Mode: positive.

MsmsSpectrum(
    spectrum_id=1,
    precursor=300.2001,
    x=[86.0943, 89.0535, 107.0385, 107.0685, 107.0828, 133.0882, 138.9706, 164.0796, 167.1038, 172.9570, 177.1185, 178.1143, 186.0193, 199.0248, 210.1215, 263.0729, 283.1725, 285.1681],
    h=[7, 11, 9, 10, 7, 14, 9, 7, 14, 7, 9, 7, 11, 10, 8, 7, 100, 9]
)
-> Likely Hexaethylene glycol, OCCOCCOCCOCCOCCOCCO (C12H26O7, [M+NH4]+). Class: Organooxygen compounds. A better scan would help confirm this. Observed at 92 s.
Peak formulas, by exact mass: 283.1725 C12H27O7+ (NH3 lost)
Possible structures for C12H26O7 [M+NH4]+ (probability): 87% Hexaethylene glycol, OCCOCCOCCOCCOCCOCCO; 13% none of these

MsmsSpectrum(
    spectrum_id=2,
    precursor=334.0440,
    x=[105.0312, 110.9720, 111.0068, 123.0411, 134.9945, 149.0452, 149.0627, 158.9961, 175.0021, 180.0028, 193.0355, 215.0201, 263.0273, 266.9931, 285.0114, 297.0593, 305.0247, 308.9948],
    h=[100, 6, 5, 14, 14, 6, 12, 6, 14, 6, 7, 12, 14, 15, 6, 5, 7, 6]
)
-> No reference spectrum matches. Formula candidates: C10H13N3O8P+ (score 0.30, explains 79%). Observed at 96 s.

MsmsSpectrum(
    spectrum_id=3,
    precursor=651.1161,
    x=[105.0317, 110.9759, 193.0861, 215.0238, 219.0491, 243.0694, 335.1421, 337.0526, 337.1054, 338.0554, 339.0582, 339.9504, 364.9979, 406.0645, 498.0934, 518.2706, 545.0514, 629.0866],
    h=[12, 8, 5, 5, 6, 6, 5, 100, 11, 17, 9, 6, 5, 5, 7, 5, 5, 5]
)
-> Tentative composition C26H28NaO18+. Observed at 97 s.
Peak formulas, by exact mass: 243.0694 C7H15O9+; 219.0491 C8H11O7+; 193.0861 C11H13O3+; 105.0317 C5H6NaO+

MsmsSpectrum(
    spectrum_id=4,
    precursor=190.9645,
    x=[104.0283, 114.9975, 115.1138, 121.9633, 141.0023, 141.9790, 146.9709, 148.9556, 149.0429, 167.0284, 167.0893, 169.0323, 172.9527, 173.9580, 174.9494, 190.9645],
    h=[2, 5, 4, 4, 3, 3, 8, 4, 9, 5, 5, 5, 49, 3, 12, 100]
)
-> Reads as inorganic or metal-containing ion. A better scan would help confirm this. Observed at 238 s.

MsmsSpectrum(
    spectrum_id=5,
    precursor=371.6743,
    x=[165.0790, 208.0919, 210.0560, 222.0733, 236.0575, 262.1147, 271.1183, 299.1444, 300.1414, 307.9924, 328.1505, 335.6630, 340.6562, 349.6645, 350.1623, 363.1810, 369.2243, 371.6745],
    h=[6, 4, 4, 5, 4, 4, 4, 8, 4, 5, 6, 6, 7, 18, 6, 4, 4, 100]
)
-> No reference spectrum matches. Formula: undetermined. Observed at 267 s.

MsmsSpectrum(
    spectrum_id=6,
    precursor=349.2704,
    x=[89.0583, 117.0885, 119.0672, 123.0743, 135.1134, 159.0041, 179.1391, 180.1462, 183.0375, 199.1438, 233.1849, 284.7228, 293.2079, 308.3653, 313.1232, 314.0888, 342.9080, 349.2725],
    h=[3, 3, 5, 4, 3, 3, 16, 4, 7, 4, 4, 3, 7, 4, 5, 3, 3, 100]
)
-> Tentative composition C22H37O3+. A better scan would help confirm this. Observed at 500 s.

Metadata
Organism or sample type: Citrus sinensis
Acquired on: maXis 4G
Study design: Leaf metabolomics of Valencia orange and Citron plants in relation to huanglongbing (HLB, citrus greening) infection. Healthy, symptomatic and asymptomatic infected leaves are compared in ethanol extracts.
This injection: strain: Valencia orange; material: leaf; extract: ethanol
Project: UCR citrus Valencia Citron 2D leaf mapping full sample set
